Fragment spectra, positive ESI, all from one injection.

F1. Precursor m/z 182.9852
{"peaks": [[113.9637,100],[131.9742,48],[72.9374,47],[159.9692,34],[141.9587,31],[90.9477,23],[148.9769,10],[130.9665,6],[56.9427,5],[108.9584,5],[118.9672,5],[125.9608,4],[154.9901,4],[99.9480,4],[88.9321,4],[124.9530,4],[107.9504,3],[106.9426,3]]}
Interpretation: Likely inorganic or metal-containing ion. (p = 0.80). Elutes at 187 s.

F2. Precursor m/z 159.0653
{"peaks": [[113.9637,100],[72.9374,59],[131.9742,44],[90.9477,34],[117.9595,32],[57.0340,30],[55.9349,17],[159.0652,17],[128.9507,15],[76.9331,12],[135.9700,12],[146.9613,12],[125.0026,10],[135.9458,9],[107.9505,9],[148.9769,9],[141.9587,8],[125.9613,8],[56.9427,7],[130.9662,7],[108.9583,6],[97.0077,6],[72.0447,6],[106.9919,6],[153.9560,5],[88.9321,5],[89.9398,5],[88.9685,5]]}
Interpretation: Tentative composition C7H11O4+. This spectrum alone may not be enough to confirm it. Some main peaks are unassigned, so the spectrum may be mixed. Elutes at 192 s.

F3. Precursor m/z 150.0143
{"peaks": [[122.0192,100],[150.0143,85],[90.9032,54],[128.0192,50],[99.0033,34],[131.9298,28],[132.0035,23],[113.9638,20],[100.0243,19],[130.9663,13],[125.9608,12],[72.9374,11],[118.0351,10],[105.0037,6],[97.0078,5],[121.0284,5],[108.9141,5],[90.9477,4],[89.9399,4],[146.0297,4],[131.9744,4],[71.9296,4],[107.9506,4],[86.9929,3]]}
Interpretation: Precursor loses H2O to 132.0035, CO to 122.0192. Elutes at 194 s.

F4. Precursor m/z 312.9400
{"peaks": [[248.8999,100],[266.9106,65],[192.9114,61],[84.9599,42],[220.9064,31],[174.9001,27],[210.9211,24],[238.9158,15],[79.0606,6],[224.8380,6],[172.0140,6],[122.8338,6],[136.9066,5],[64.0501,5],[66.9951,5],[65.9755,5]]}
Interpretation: Likely inorganic or metal-containing ion. (p = 0.80). Elutes at 195 s.

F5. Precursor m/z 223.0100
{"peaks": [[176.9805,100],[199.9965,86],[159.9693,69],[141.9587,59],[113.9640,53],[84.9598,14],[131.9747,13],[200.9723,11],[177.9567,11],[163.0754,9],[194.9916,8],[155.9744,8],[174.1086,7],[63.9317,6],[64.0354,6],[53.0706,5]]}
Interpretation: Likely inorganic or metal-containing ion. (p = 0.80). Elutes at 196 s.

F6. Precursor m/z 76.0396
{"peaks": [[76.0396,100,"precursor"],[58.0292,38,"C2H4NO+ (loss of H2O)"],[56.9653,22],[62.6712,2],[67.5103,1],[64.0076,1],[54.0276,1]]}
Interpretation: Tentative composition C2H6NO2+. (p = 0.78). Elutes at 197 s.
Ranked candidates for C2H5NO2 [M+H]+: Glycine, NCC(=O)O 12%; 2-hydroxyacetamide, NC(=O)CO 5%; Acetohydroxamic acid, CC(=O)NO 3%; not listed 80%

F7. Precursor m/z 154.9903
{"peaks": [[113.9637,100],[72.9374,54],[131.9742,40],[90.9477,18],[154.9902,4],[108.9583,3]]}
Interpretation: Likely inorganic or metal-containing ion. (p = 0.80). Elutes at 199 s.

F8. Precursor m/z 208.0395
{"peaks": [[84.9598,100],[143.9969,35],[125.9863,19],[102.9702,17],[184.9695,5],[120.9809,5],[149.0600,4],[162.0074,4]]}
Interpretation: Probably not a sample metabolite as such: calcium adduct ion, CaC7H10N3O2+. (p = 0.80). Elutes at 200 s.

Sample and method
MS platform: Q Exactive
Run type: blank
Method: C18 RP-UHPLC positive, Q Exactive
Dataset: cheese cultures - Jan 2018
Keywords: cheese, bacteria, fungi, untargeted
